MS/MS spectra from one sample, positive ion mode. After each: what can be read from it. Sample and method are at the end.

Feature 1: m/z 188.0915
{84.044 : 51 C4H6NO+ (C4H8O3 lost), 86.096 : 68 C5H12N+ (C3H2O4 lost), 100.076 : 30 C5H10NO+ (C3H4O3 lost), 128.070 : 84 C6H10NO2+ (C2H4O2 lost), 142.050 : 27 C6H8NO3+ (C2H6O lost), 142.086 : 57 C7H12NO2+ (CH2O2 lost), 142.123 : 87, 146.081 : 30 C6H12NO3+ (C2H2O lost), 170.081 : 100 C8H12NO3+ (H2O lost), 188.092 : 87 C8H14NO4+ precursor}
-> C8H14NO4+; most likely C8H13NO4 as [M+H]+. No structure assigned. (p = 0.74). Observed at 0.4 min.

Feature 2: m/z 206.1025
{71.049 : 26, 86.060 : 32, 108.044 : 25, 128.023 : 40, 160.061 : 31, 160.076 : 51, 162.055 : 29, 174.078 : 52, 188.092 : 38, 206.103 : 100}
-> Tentative composition C8H16NO5+. This scan alone may not settle the call. Observed at 0.5 min.

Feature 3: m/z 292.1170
{91.054 : 34 C7H7+, 97.028 : 75 C5H5O2+ (C10H13NO3 lost), 112.039 : 40 C5H6NO2+ (C10H12O3 lost), 120.081 : 31 C8H10N+ (C7H8O5 lost), 130.050 : 27 C5H8NO3+ (C10H10O2 lost), 143.058 : 39, 198.091 : 24 C13H12NO+ (C2H6O4 lost), 244.096 : 32 C14H14NO3+ (CH4O2 lost), 246.112 : 43 C14H16NO3+ (CH2O2 lost), 292.118 : 100 C15H18NO5+ precursor}
-> Tentative composition C15H18NO5+. (p = 0.78). Observed at 0.5 min.

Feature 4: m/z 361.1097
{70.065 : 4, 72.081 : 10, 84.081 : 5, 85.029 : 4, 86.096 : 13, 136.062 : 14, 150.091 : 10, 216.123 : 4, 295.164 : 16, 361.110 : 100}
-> By mass alone: 150.091 C9H12NO+, 136.062 C5H6N5+, 86.096 C5H12N+, 85.029 C4H5O2+, 72.081 C4H10N+, 70.065 C4H8N+. Often a marker: 136.062 (protonated adenine), 86.096 (leucine or isoleucine immonium), 70.065 (proline immonium); isomers are possible. No formula scored well. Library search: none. Observed at 0.5 min.

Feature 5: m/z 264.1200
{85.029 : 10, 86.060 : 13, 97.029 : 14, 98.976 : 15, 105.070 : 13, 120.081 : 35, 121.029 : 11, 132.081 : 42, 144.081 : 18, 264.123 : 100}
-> By mass alone: 120.081 C8H10N+, 105.070 C8H9+, 97.029 C5H5O2+, 86.060 C4H8NO+, 85.029 C4H5O2+. Often a marker: 120.081 (phenylalanine immonium); isomers are possible. No formula scored well. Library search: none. Observed at 0.5 min.

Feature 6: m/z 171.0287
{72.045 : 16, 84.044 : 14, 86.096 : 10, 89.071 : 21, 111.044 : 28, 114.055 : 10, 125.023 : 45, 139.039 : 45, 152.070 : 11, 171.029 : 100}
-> Mass differences fit CH2O2 to 125.023. By mass alone: 139.039 C7H7O3+, 125.023 C6H5O3+, 111.044 C6H7O2+. No formula scored well. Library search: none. Observed at 0.5 min.

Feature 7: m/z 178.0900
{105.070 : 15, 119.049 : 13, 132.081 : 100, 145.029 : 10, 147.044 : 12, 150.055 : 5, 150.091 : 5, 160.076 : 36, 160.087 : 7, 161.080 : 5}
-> No formula scored well. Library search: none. Observed at 0.5 min.

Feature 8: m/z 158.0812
{70.065 : 100 C4H8N+ (C3H4O3 lost), 97.028 : 5 C5H5O2+ (C2H7NO lost), 98.060 : 10 C5H8NO+ (C2H4O2 lost), 112.022 : 9, 112.076 : 69 C6H10NO+ (CH2O2 lost), 116.071 : 28 C5H10NO2+ (C2H2O lost), 125.002 : 5, 125.023 : 12, 140.070 : 10 C7H10NO2+ (H2O lost), 158.081 : 15 C7H12NO3+ precursor}
-> Tentatively N-acetylproline, CC(=O)N1CCCC1C(=O)O or a related isomer (C7H11NO3, [M+H]+). (p = 0.52). Observed at 0.5 min.
Possible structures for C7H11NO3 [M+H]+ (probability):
0.46 N-acetylproline, CC(=O)N1CCCC1C(=O)O
0.54 not listed

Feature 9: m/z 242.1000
{83.060 : 9, 84.044 : 8 C4H6NO+ (C5H11NaO4 lost), 86.097 : 7 C5H12N+ (C4H5NaO5 lost), 112.037 : 10 C3H7NNaO2+ (C6H10O3 lost), 150.054 : 4 C8H8NO2+ (CH9NaO3 lost), 153.052 : 8 C6H10NaO3+ (C3H7NO2 lost), 184.060 : 5, 192.066 : 6, 224.089 : 13 C9H15NNaO4+ (H2O lost), 242.100 : 100 C9H17NNaO5+ precursor}
-> [M+Na]+ of C9H17NO5, probably pantothenic acid, CC(C)(CO)C(O)C(=O)NCCC(=O)O. (p = 0.83). Observed at 0.6 min.
Possible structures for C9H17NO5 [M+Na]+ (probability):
0.83 pantothenic acid, CC(C)(CO)C(O)C(=O)NCCC(=O)O
0.17 not listed

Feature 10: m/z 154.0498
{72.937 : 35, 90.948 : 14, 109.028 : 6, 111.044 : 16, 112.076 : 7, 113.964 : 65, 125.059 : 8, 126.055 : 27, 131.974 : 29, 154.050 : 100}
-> The ion is C7H8NO3+. This scan alone may not settle the call. Much of the strong signal is not assigned to this ion. Observed at 0.6 min.

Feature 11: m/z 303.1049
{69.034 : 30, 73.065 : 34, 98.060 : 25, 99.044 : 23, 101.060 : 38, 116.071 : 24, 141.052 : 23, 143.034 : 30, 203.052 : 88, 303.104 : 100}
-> Mass differences fit C6H10O5 to 141.052. By mass alone: 116.071 C5H10NO2+, 101.060 C5H9O2+, 99.044 C5H7O2+, 98.060 C5H8NO+, 73.065 C4H9O+, 69.034 C4H5O+. No formula scored well. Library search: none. Observed at 0.6 min.

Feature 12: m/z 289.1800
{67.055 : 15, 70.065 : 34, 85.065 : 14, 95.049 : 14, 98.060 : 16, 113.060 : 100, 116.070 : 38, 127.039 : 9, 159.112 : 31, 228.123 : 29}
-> By mass alone: 127.039 C6H7O3+, 113.060 C6H9O2+, 98.060 C5H8NO+, 95.049 C6H7O+, 85.065 C5H9O+, 70.065 C4H8N+, 67.055 C5H7+. Often a marker: 70.065 (proline immonium); isomers are possible. No formula scored well. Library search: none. Observed at 0.6 min.

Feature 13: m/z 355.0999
{177.016 : 2 C7H6NaO4+ (C7H14O5 lost), 185.042 : 6 C6H10NaO5+ (C8H10O4 lost), 192.039 : 27 C8H9NaO4+•, 193.047 : 15 C8H10NaO4+ (C6H10O5 lost), 205.047 : 2 C9H10NaO4+ (C5H10O5 lost), 324.081 : 4 C13H17NaO8+•, 325.089 : 2 C13H18NaO8+ (CH2O lost), 355.100 : 100 C14H20NaO9+ precursor}
-> Tentatively Leonuriside A, COc1cc(O)cc(OC)c1OC1OC(CO)C(O)C(O)C1O or a related isomer (C14H20O9, [M+Na]+). (p = 0.52). Observed at 0.6 min.
Possible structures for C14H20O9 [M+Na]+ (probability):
0.32 Leonuriside A, COc1cc(O)cc(OC)c1OC1OC(CO)C(O)C(O)C1O
0.16 Koaburaside, COc1cc(OC2OC(CO)C(O)C(O)C2O)cc(OC)c1O
0.52 not listed

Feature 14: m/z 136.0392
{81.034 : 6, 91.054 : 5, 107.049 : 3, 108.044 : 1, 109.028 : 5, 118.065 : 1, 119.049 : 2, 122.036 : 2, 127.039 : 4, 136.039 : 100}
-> C7H6NO2+; most likely C7H5NO2 as [M+H]+. No structure assigned. Observed at 0.6 min.

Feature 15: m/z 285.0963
{55.055 : 18 C4H7+, 69.034 : 21 C4H5O+, 73.065 : 71 C4H9O+, 81.034 : 18 C5H5O+, 99.044 : 21 C5H7O2+ (C8H10O5 lost), 101.060 : 100 C5H9O2+ (C8H8O5 lost), 105.070 : 19 C8H9+ (C5H8O7 lost), 181.086 : 16 C10H13O3+ (C3H4O4 lost), 213.039 : 34 C9H9O6+ (C4H8O lost), 266.140 : 20}
-> Tentative composition C13H17O7+. This ion alone may not settle the call. (p = 0.52). Observed at 0.6 min.

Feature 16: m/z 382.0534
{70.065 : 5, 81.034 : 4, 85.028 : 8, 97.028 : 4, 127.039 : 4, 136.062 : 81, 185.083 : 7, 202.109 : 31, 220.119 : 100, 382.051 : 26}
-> By mass alone: 136.062 C5H6N5+, 85.028 C4H5O2+, 70.065 C4H8N+. Often a marker: 136.062 (protonated adenine); isomers are possible. No formula scored well. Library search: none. Observed at 0.6 min.

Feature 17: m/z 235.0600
{117.070 : 30 C9H9+ (C3H2O5 lost), 133.065 : 100 C9H9O+ (C3H2O4 lost), 145.065 : 84 C10H9O+ (C2H2O4 lost), 161.060 : 63 C10H9O2+ (C2H2O3 lost), 171.044 : 15 C11H7O2+ (CH2O2 + H2O lost), 189.055 : 58 C11H9O3+ (CH2O2 lost), 199.039 : 14 C12H7O3+ (2 H2O lost), 217.049 : 12 C12H9O4+ (H2O lost), 217.097 : 36, 235.060 : 84 C12H11O5+ precursor}
-> C12H11O5+; most likely C12H10O5 as [M+H]+. No structure assigned. (p = 0.85). Observed at 0.6 min.

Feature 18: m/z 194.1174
{58.065 : 16 C3H8N+ (C8H8O2 lost), 107.049 : 9 C7H7O+ (C4H9NO lost), 121.028 : 7 C7H5O2+ (C4H11N lost), 125.059 : 4 C7H9O2+ (C4H7N lost), 135.044 : 67 C8H7O2+ (C3H9N lost), 153.054 : 13, 165.018 : 4, 167.034 : 13, 177.055 : 5, 194.117 : 100 C11H16NO2+ precursor}
-> C11H16NO2+; most likely C11H15NO2 as [M+H]+. No structure assigned. (p = 0.83). Observed at 0.7 min.

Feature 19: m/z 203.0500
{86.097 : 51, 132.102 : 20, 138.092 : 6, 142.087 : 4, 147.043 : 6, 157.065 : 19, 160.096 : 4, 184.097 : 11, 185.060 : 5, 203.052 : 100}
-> No formula scored well. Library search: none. Observed at 0.7 min.

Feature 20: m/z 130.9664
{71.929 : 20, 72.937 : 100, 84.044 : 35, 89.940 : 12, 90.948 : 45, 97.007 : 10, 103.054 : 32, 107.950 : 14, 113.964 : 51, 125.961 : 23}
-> Probably not a sample metabolite as such: iron adduct ion, FeC2H5NO2+. (p = 0.97). Observed at 0.7 min.

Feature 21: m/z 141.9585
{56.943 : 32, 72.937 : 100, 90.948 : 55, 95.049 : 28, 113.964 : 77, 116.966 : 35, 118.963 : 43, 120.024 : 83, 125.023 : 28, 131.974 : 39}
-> Probably not a sample metabolite as such: iron adduct ion, FeC3H4NO2+. (p = 0.97). Observed at 0.7 min.

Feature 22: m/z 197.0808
{73.029 : 15 C3H5O2+ (C7H8O2 lost), 108.044 : 8, 125.060 : 17 C7H9O2+ (C3H4O2 lost), 137.060 : 34 C8H9O2+ (C2H4O2 lost), 151.039 : 68 C8H7O3+ (C2H6O lost), 168.102 : 100, 169.104 : 17, 179.070 : 25 C10H11O3+ (H2O lost), 180.065 : 9, 197.081 : 8 C10H13O4+ precursor}
-> C10H13O4+; most likely C10H12O4 as [M+H]+. No structure assigned. (p = 0.86). Observed at 0.7 min.

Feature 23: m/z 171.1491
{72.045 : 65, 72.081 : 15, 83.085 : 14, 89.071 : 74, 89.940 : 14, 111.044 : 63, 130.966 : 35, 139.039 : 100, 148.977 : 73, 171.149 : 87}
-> The ion is C9H19N2O+. Observed at 0.7 min.

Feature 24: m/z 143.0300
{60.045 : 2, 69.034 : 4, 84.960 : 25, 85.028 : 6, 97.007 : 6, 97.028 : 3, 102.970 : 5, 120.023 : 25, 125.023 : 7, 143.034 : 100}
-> No formula scored well. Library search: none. Observed at 0.7 min.

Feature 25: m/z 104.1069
{58.066 : 5 C3H8N+ (C2H6O lost), 60.081 : 21 C3H10N+ (C2H4O lost), 62.929 : 1, 79.054 : 3, 97.007 : 3, 104.107 : 100 C5H14NO+ precursor}
-> Tentatively Choline, C[N+](C)(C)CCO or a related isomer (C5H14NO, [M]+). (p = 0.69). Observed at 0.8 min.
Possible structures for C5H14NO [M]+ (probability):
0.46 Choline, C[N+](C)(C)CCO
0.54 not listed

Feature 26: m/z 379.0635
{84.081 : 4, 119.049 : 5 C8H7O+, 147.044 : 64 C9H7O2+, 169.026 : 36 C9H6NaO2+, 215.016 : 8 C6H8NaO7+ (C9H8O3 lost), 233.027 : 100 C6H10NaO8+ (C9H6O2 lost), 379.061 : 21 C15H16NaO10+ precursor}
-> Tentatively Coumaroyl + C6H9O8, O=C(C=Cc1ccc(O)cc1)OC(C(=O)O)C(O)C(O)C(O)C(=O)O (C15H16O10, [M+Na]+). (p = 0.67). Observed at 0.8 min.
Possible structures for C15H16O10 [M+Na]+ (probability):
0.67 Coumaroyl + C6H9O8, O=C(C=Cc1ccc(O)cc1)OC(C(=O)O)C(O)C(O)C(O)C(=O)O
0.33 not listed

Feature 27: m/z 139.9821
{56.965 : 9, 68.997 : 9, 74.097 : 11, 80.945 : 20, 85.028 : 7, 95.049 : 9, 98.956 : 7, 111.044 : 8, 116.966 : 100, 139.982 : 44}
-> No formula scored well. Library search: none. Observed at 0.8 min.

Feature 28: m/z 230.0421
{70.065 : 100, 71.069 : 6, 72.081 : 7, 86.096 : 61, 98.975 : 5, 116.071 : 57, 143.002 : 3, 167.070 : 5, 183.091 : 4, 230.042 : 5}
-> The ion is C10H9NNaO4+. This ion alone may not settle the call. Observed at 0.8 min.

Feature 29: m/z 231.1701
{69.034 : 16 C4H5O+ (C7H18N2O2 lost), 70.065 : 5 C4H8N+ (C7H15NO3 lost), 72.081 : 100 C4H10N+ (C7H13NO3 lost), 81.034 : 8 C5H5O+ (C6H18N2O2 lost), 85.028 : 27 C4H5O2+ (C7H18N2O lost), 86.096 : 81 C5H12N+ (C6H11NO3 lost), 98.975 : 15, 134.997 : 5, 143.002 : 5, 186.022 : 22}
-> C11H23N2O3+; most likely C11H22N2O3 as [M+H]+. No structure assigned. (p = 0.94). Observed at 0.8 min.
Possible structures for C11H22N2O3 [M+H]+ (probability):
0.07 Valylleucine, CC(C)CC(NC(=O)C(N)C(C)C)C(=O)O
0.07 ValylIsoleucine, CCC(C)C(NC(=O)C(N)C(C)C)C(=O)O
0.86 not listed

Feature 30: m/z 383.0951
{101.974 : 2, 147.044 : 4 C9H7O2+, 185.042 : 24 C6H10NaO5+ (C9H10O5 lost), 190.978 : 2, 221.043 : 20 C9H10NaO5+ (C6H10O5 lost), 222.136 : 3, 252.072 : 9, 252.274 : 2, 321.204 : 2, 383.094 : 100 C15H20NaO10+ precursor}
-> C15H20NaO10+; most likely C15H20O10 as [M+Na]+. No structure assigned. This scan alone may not settle the call. (p = 0.92). Observed at 0.8 min.
Possible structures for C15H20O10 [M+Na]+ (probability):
0.13 Glucosyringic acid, COc1cc(C(=O)O)cc(OC)c1OC1OC(CO)C(O)C(O)C1O
0.07 Benzoic acid + 1O, 2MeO, O-Hex, COc1cc(C(=O)OC2OC(CO)C(O)C(O)C2O)cc(OC)c1O
0.03 COc1cc(C(=O)OC2OC(CO)C(O)C(O)C2O)cc(O)c1OC
0.77 not listed

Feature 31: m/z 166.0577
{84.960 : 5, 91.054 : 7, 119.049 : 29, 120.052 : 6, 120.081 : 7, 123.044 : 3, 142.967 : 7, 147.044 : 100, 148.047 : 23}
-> The ion is C9H9O3+. The selected precursor is its M+1 isotope peak. (p = 0.98). Observed at 0.8 min.

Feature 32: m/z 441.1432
{85.028 : 18 C4H5O2+, 94.065 : 33 C6H8N+, 108.044 : 63 C6H6NO+, 118.065 : 7 C8H8N+, 124.039 : 23 C6H6NO2+, 124.087 : 53 C6H10N3+ (*Nc1nc(C)cc(C)n1), 153.042 : 8, 204.044 : 100, 279.090 : 16 C12H15N4O2S+ (*Nc1ccc(S(=O)(=O)Nc2nc(C)cc(C)n2)cc1), 441.145 : 93 C18H25N4O7S+ precursor}
-> [M+H]+ of C18H24N4O7S, probably Cc1cc(C)nc(NS(=O)(=O)c2ccc(NC3OC(CO)C(O)C(O)C3O)cc2)n1. (p = 0.72). Observed at 0.9 min.
Possible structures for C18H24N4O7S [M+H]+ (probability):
0.72 Cc1cc(C)nc(NS(=O)(=O)c2ccc(NC3OC(CO)C(O)C(O)C3O)cc2)n1
0.28 not listed

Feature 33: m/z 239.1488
{89.060 : 100 C4H9O2+ (C6H14O4 lost), 108.081 : 21, 133.086 : 37 C6H13O3+ (C4H10O3 lost), 134.060 : 7, 138.055 : 8, 151.087 : 19, 180.065 : 32, 192.102 : 15, 197.092 : 35, 222.076 : 14}
-> Tentatively pentaethylene glycol, OCCOCCOCCOCCOCCO or a related isomer (C10H22O6, [M+H]+). (p = 0.56). Observed at 0.9 min.
Possible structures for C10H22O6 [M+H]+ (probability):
0.44 pentaethylene glycol, OCCOCCOCCOCCOCCO
0.56 not listed

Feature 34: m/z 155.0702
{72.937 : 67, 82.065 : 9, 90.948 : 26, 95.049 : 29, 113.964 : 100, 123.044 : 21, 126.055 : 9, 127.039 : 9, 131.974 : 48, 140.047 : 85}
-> C8H11O3+; most likely C8H10O3 as [M+H]+. No structure assigned. Much of the strong signal is not assigned to this ion. Observed at 0.9 min.

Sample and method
Source given for the study: C57BL/6N
Acquired on: Q Exactive
Preparation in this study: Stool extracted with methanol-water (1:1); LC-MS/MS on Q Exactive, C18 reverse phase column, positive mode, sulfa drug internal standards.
Sample: latitude and longitude as deposited: 42.06 N, 87.67 W; method: C18 reverse phase, positive mode, Q Exactive; material: rodent bedding; time: post stress; extract: methanol-water (1:1)
Project: ONR Primary - Stool
Tags: sleep, GNPS, ONR, Stool, Metabolomics
Repository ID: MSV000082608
